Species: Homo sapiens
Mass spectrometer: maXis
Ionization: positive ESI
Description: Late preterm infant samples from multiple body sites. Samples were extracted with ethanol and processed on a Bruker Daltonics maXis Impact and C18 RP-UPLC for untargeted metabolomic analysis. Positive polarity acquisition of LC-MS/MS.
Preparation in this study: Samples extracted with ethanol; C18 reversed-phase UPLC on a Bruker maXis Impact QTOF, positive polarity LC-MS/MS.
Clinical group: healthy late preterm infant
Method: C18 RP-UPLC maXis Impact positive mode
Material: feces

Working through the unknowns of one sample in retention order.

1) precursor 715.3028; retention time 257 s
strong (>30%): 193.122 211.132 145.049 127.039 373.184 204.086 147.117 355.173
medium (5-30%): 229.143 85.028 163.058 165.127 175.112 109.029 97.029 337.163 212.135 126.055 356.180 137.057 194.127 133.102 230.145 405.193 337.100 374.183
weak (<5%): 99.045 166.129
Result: Low-mass fragments fit 165.127 C11H17O+, 147.117 C11H15+, 109.029 C6H5O2+, 97.029 C5H5O2+, 85.028 C4H5O2+.

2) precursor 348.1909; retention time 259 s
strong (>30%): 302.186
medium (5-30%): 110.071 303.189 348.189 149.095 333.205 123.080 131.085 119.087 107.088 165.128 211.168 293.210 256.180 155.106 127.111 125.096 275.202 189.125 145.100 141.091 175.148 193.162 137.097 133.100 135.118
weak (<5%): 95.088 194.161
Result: C18H26N3O4+; most likely C18H25N3O4 as [M+H]+. No structure assigned. (p = 0.81).
Peak formulas, by exact mass: 110.071 C5H8N3+; 123.080 C8H11O+; 125.096 C8H13O+; 127.111 C8H15O+; 131.085 C10H11+; 133.100 C10H13+; 137.097 C9H13O+; 141.091 C8H13O2+; 145.100 C11H13+; 149.095 C10H13O+; 155.106 C9H15O2+; 165.128 C11H17O+; 175.148 C13H19+; 211.168 C13H23O2+; 256.180 C16H22N3+ (loss of C2H4O4); 302.186 C17H24N3O2+ (loss of CH2O2); 348.189 precursor

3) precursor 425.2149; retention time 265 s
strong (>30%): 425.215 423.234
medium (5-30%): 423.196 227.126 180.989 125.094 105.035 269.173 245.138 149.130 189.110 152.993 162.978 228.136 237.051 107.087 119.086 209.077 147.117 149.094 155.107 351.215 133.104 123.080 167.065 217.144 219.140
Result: Neutral losses: C2H2O3 to 351.215. Low-mass fragments fit 155.107 C9H15O2+, 147.117 C11H15+, 119.086 C9H11+.

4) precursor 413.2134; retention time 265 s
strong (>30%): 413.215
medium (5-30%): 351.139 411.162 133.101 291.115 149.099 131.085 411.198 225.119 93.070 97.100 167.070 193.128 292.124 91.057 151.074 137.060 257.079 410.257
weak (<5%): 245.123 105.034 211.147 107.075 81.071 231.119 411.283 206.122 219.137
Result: Tentative composition C21H33O8+. A better scan would help confirm this.

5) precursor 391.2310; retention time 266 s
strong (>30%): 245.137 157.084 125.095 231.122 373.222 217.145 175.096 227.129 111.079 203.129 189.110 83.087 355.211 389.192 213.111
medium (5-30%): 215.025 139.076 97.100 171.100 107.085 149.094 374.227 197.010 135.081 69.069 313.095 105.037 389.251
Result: Tentative composition C19H35O8+. A better scan would help confirm this.

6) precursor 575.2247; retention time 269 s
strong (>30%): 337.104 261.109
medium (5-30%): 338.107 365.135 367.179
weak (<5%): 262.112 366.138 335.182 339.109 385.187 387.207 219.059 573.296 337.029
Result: Tentative composition C31H36NaO9+. (p = 0.60).
Peak formulas, by exact mass: 261.109 C13H18NaO4+; 337.104 C18H18NaO5+; 365.135 C20H22NaO5+

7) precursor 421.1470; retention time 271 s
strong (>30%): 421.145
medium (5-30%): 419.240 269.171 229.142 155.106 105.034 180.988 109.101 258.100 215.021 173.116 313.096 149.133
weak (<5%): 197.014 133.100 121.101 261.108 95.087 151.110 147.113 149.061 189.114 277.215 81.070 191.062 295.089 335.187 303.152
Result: Tentative composition C19H26NaO9+. A better scan would help confirm this.

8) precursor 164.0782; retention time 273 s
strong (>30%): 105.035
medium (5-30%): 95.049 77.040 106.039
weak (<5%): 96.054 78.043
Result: Ion formula C10H11O2+; adduct and structure open. What was isolated is the M+1 isotope of that ion.

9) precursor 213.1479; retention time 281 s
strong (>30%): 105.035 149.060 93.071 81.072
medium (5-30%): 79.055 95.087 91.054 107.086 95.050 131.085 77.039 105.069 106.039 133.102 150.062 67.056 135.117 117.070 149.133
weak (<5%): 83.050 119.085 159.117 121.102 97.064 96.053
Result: Ion formula C12H21O3+; adduct and structure open. Another ion of the same compound would help confirm this.

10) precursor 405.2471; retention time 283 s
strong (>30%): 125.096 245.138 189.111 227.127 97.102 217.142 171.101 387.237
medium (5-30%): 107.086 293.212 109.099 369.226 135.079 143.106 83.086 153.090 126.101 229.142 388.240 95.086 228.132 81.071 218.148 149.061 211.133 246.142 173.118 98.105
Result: Tentative composition C20H37O8+.
Peak formulas, by exact mass: 83.086 C6H11+; 95.086 C7H11+; 97.102 C7H13+; 107.086 C8H11+; 125.096 C8H13O+; 143.106 C8H15O2+; 153.090 C9H13O2+; 171.101 C9H15O3+; 189.111 C9H17O4+; 211.133 C12H19O3+; 217.142 C11H21O4+; 227.127 C12H19O4+; 229.142 C12H21O4+; 245.138 C12H21O5+; 293.212 C18H29O3+; 369.226 C20H33O6+ (loss of 2 H2O); 387.237 C20H35O7+ (loss of H2O)

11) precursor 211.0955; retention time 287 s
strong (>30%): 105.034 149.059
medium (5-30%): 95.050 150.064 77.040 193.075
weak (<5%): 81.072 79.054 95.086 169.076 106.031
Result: Likely 2-(2-Hydroxyethoxy)ethyl benzoate, O=C(OCCOCCO)c1ccccc1 (C11H14O4, [M+H]+). (p = 0.74).
Ranked candidates for C11H14O4 [M+H]+: 2-(2-Hydroxyethoxy)ethyl benzoate, O=C(OCCOCCO)c1ccccc1 74%; not listed 26%
Peak formulas, by exact mass: 105.034 C7H5O+ benzoyl; 149.059 C9H9O2+ (*CCOC(=O)c1ccccc1)

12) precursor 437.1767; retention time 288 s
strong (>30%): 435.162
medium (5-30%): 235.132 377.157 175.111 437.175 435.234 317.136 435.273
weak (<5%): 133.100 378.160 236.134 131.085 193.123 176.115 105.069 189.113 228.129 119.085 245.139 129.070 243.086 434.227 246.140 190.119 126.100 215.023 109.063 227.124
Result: C20H30NaO9+; most likely C20H30O9 as [M+Na]+. No structure assigned.

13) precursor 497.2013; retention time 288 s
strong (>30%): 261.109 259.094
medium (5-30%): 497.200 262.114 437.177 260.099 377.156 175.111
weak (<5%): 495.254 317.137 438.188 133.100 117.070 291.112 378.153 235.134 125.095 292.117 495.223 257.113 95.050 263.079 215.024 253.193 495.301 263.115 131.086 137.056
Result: Tentative composition C22H34NaO11+. A better scan would help confirm this. (p = 0.67).
Peak formulas, by exact mass: 175.111 C12H15O+; 259.094 C13H16NaO4+; 261.109 C13H18NaO4+; 317.137 C16H22NaO5+; 437.177 C20H30NaO9+ (loss of C2H4O2); 497.200 precursor

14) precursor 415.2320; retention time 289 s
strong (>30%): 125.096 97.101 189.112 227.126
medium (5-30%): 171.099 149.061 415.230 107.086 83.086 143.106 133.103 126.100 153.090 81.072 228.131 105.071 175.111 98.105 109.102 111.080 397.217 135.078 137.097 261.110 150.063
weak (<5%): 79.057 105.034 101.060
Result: Tentative composition C21H35O8+. (p = 0.67).
Peak formulas, by exact mass: 83.086 C6H11+; 97.101 C7H13+; 101.060 C5H9O2+; 105.034 C7H5O+; 107.086 C8H11+; 111.080 C7H11O+; 125.096 C8H13O+; 137.097 C9H13O+; 143.106 C8H15O2+; 153.090 C9H13O2+; 175.111 C12H15O+; 189.112 C9H17O4+; 227.126 C12H19O4+; 415.230 precursor

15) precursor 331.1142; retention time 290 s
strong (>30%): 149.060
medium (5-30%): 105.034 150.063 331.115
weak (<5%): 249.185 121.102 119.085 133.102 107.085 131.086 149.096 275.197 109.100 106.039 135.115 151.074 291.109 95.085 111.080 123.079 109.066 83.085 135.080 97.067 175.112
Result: C16H20NaO6+; most likely C16H20O6 as [M+Na]+. No structure assigned. (p = 0.82).
Ranked candidates for C16H20O6 [M+Na]+: 2-[2-(2-prop-2-enoyloxyethoxy)ethoxy]ethyl benzoate, C=CC(=O)OCCOCCOCCOC(=O)c1ccccc1 9%; CCOC(=O)CC1(C2(c3ccccc3)OCCO2)OCCO1 8%; not listed 83%
Peak formulas, by exact mass: 105.034 C7H5O+; 149.060 C9H9O2+; 331.115 precursor

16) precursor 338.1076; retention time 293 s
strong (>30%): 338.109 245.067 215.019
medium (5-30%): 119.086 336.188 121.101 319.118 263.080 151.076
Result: Tentative composition C18H18NaO5+. What was isolated is the M+1 isotope of that ion.

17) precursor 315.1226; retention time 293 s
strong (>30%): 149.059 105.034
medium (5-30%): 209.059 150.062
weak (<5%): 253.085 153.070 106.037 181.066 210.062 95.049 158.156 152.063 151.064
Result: Tentatively Diethylene glycol dibenzoate, O=C(OCCOCCOC(=O)c1ccccc1)c1ccccc1 (C18H18O5, [M+H]+). (p = 0.52).
Ranked candidates for C18H18O5 [M+H]+: Diethylene glycol dibenzoate, O=C(OCCOCCOC(=O)c1ccccc1)c1ccccc1 52%; O=C(OCCOCCO)c1ccc(C(=O)c2ccccc2)cc1 (in silico) 8%; not listed 40%
Peak formulas, by exact mass: 105.034 C7H5O+; 149.059 C9H9O2+; 209.059 C14H9O2+; 253.085 C16H13O3+ (loss of C2H6O2)

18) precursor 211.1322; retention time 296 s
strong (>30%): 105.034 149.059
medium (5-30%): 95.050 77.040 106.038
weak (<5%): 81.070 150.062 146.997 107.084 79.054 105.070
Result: C12H19O3+; most likely C12H18O3 as [M+H]+. No structure assigned. (p = 0.85).
Peak formulas, by exact mass: 81.070 C6H9+; 95.050 C6H7O+; 105.034 C7H5O+; 149.059 C9H9O2+ (loss of C3H10O)

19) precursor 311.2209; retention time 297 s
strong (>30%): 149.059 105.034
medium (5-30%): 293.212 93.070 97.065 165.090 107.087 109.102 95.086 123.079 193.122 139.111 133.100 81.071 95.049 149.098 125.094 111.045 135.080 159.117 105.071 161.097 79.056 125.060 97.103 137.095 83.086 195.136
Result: Ion formula C18H31O4+; adduct and structure open. A better scan would help confirm this. (p = 0.94).
Peak formulas, by exact mass: 83.086 C6H11+; 93.070 C7H9+; 95.049 C6H7O+; 95.086 C7H11+; 97.065 C6H9O+; 105.034 C7H5O+; 105.071 C8H9+; 123.079 C8H11O+; 125.060 C7H9O2+; 135.080 C9H11O+; 137.095 C9H13O+; 139.111 C9H15O+; 149.059 C9H9O2+; 159.117 C12H15+; 161.097 C11H13O+; 193.122 C12H17O2+; 293.212 C18H29O3+ (loss of H2O)
